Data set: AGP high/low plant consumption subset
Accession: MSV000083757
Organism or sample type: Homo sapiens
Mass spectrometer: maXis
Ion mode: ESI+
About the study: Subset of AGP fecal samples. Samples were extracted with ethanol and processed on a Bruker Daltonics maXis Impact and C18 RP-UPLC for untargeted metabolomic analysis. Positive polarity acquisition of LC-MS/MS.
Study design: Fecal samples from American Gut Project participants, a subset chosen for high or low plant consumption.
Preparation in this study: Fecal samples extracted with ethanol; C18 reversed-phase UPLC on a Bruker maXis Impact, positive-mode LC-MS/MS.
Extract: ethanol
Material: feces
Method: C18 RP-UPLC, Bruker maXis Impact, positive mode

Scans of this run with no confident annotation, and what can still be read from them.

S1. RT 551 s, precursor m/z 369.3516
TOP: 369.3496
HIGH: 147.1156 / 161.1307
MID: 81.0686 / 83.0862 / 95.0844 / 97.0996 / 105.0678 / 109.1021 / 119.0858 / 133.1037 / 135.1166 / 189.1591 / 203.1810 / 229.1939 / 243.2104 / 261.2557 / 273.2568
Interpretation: Composition C27H45+; not identified further.

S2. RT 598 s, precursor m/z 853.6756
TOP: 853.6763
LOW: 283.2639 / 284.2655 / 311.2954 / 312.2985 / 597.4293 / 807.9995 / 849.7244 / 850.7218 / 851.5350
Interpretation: Tentative composition C48H94NaO10+. Another ion of the same compound would help confirm this.

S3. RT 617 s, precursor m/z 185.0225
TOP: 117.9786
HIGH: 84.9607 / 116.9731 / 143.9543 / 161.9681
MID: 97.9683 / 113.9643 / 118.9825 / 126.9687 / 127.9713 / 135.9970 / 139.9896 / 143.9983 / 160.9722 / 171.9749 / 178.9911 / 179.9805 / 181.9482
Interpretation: Likely inorganic or metal-containing ion.
